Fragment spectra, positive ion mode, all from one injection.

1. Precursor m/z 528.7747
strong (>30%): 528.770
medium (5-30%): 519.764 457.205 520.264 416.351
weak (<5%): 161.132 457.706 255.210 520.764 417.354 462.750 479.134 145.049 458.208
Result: Small ions: 161.132 C12H17+. Observed at 2.8 min.

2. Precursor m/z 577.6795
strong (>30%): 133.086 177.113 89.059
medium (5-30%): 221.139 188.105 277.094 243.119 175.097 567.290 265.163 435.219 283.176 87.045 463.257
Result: Small ions: 133.086 C6H13O3+, 89.059 C4H9O2+. Often a marker: 133.086 (polyethylene glycol unit), 89.059 (polyethylene glycol unit); isomers are possible. Observed at 3.3 min.

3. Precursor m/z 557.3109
strong (>30%): 557.309 [precursor]
medium (5-30%): 133.086 555.299 177.113 555.639 144.079 188.104 166.090 221.138 251.080 277.093 [C11H17O8+] 182.059 233.068 435.217
Result: Tentatively Neriifolin, COC1C(O)C(C)OC(OC2CCC3(C)C(CCC4C3CCC3(C)C(C5=CC(=O)OC5)CCC43O)C2)C1O or a related isomer (C30H46O8, [M+Na]+). (p = 0.51). Observed at 3.3 min.

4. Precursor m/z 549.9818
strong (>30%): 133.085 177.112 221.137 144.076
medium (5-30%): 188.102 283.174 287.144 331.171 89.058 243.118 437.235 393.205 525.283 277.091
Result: Small ions: 144.076 C5H10N3O2+. Observed at 3.3 min.

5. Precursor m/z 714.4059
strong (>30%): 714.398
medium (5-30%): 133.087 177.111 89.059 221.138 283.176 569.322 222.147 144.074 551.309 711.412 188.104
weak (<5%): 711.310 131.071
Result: Small ions: 133.087 C6H13O3+, 89.059 C4H9O2+. Often a marker: 133.087 (polyethylene glycol unit), 89.059 (polyethylene glycol unit); isomers are possible. Observed at 3.1 min.

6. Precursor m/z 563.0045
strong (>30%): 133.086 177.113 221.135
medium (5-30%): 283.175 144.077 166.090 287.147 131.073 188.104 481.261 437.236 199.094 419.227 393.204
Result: Small ions: 144.077 C5H10N3O2+. Observed at 3.3 min.

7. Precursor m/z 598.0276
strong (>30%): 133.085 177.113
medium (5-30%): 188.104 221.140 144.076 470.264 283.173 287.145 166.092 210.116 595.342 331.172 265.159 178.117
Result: Small ions: 144.076 C5H10N3O2+. Observed at 3.4 min.

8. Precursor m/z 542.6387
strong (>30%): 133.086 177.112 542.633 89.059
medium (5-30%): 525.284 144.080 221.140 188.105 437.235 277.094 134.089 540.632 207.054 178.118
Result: Small ions: 144.080 C10H10N+, 133.086 C6H13O3+, 89.059 C4H9O2+. Often a marker: 133.086 (polyethylene glycol unit), 89.059 (polyethylene glycol unit); isomers are possible. Observed at 3.2 min.

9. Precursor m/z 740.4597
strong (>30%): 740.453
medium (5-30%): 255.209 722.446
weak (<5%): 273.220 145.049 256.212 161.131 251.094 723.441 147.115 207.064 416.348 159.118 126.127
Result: Losses from the precursor: H2O to 722.446. Small ions: 159.118 C12H15+. Observed at 2.9 min.

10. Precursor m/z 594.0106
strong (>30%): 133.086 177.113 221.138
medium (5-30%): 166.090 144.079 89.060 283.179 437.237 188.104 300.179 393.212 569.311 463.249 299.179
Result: Small ions: 133.086 C6H13O3+, 89.060 C4H9O2+. Often a marker: 133.086 (polyethylene glycol unit); isomers are possible. Observed at 3.4 min.

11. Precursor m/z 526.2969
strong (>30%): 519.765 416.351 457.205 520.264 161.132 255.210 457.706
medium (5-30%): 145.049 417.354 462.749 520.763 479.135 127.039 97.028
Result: Small ions: 161.132 C12H17+, 127.039 C6H7O3+. Observed at 2.8 min.

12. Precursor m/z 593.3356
strong (>30%): 344.171 [C14H24N4O6+•] 343.163 [C14H23N4O6+]
medium (5-30%): 345.174 593.328 [precursor] 468.246 469.253
weak (<5%): 470.260 346.179
Result: Likely formula C33H44N4O6 ([M+H]+, ion C33H45N4O6+). (p = 0.74). Observed at 2.9 min.
Possible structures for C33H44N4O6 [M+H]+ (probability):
- CCC1=C(C)C(Cc2[nH]c(C=C3N=C(CC4NC(=O)C(C)C4CC)C(C)=C3CCC(=O)O)c(CCC(=O)O)c2C)NC1=O (in silico), p=16%
- something else, p=84%

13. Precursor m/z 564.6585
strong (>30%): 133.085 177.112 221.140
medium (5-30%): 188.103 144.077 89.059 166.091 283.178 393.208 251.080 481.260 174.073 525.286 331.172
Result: Small ions: 144.077 C5H10N3O2+, 89.059 C4H9O2+. Often a marker: 89.059 (polyethylene glycol unit); isomers are possible. Observed at 3.3 min.

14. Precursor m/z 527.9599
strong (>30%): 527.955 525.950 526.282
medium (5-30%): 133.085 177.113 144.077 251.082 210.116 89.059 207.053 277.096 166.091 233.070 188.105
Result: Small ions: 144.077 C5H10N3O2+, 89.059 C4H9O2+. Often a marker: 89.059 (polyethylene glycol unit); isomers are possible. Observed at 3.2 min.

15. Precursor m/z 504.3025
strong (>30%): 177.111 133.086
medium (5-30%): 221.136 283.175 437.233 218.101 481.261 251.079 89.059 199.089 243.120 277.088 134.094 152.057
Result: Ion formula C21H46NO12+; adduct and structure open. This scan alone may not settle the call. Observed at 3.2 min.

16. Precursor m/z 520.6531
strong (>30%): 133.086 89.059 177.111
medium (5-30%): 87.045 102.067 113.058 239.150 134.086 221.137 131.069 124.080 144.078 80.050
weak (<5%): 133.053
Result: Small ions: 89.059 C4H9O2+, 87.045 C4H7O2+, 80.050 C5H6N+. Often a marker: 89.059 (polyethylene glycol unit); isomers are possible. Observed at 3.2 min.

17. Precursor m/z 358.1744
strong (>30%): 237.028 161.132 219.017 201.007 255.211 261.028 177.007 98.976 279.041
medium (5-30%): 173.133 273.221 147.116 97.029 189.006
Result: Likely calcium adduct ion: CaC10H30N4O7+. (p = 0.55). Observed at 2.8 min.

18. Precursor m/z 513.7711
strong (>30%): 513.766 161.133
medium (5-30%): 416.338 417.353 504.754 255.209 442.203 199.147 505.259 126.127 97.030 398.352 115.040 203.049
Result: Small ions: 161.133 C12H17+. Observed at 2.9 min.

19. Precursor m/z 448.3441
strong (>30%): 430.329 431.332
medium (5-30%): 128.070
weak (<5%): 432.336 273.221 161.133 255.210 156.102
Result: Ion formula C27H46NO4+; adduct and structure open. This scan alone may not settle the call. Observed at 3.0 min.

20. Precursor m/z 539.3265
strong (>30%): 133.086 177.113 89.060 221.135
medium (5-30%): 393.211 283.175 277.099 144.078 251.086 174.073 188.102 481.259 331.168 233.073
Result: Small ions: 133.086 C6H13O3+, 89.060 C4H9O2+. Often a marker: 133.086 (polyethylene glycol unit), 89.060 (polyethylene glycol unit); isomers are possible. Observed at 3.2 min.

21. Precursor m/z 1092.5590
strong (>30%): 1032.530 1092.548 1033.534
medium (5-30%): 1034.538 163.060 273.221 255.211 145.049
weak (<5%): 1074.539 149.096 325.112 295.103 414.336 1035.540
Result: Tentative composition C52H86NO23+. Observed at 2.7 min.

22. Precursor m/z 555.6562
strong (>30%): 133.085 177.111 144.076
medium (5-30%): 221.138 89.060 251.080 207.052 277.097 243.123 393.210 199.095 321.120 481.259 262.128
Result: Small ions: 144.076 C5H10N3O2+, 89.060 C4H9O2+. Often a marker: 89.060 (polyethylene glycol unit); isomers are possible. Observed at 3.3 min.

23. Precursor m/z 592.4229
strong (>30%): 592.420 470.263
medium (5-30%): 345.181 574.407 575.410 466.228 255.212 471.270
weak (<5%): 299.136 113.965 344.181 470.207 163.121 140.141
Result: Tentative composition C34H58NO7+. This scan alone may not settle the call. Observed at 3.1 min.

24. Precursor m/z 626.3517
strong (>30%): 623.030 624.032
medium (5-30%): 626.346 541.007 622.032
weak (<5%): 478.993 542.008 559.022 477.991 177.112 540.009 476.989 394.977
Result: Tentative composition C30H53NNaO11+. This ion alone may not settle the call. Much of the strong signal is not assigned to this ion. Observed at 2.9 min.

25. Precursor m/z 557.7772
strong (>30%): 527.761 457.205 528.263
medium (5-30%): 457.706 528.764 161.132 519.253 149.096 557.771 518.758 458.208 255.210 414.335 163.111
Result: Small ions: 161.132 C12H17+. Observed at 2.7 min.

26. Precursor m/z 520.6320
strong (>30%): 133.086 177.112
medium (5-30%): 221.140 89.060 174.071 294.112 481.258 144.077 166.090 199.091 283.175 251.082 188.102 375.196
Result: Small ions: 144.077 C5H10N3O2+, 89.060 C4H9O2+. Often a marker: 89.060 (polyethylene glycol unit); isomers are possible. Observed at 3.2 min.

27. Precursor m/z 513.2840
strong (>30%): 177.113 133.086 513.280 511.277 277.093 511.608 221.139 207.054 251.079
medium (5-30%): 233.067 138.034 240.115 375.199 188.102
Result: Small ions: 133.086 C6H13O3+. Often a marker: 133.086 (polyethylene glycol unit); isomers are possible. Observed at 3.2 min.

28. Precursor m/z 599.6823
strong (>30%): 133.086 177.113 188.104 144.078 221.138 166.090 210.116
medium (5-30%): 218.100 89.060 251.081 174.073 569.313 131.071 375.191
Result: Small ions: 131.071 C6H11O3+, 89.060 C4H9O2+. Often a marker: 89.060 (polyethylene glycol unit); isomers are possible. Observed at 3.4 min.

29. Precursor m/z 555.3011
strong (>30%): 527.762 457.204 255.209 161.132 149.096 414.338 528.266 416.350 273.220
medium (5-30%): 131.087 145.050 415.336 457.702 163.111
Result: Small ions: 161.132 C12H17+. Observed at 2.8 min.

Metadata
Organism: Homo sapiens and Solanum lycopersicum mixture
MS platform: maXis
Sample metadata: serum percent: 40; material: mixture of human serum (NIST SRM 1950), human fecal extracts and tomato seedling extract; extract: 70/30 methanol/water, SPE Oasis HLB
Dataset: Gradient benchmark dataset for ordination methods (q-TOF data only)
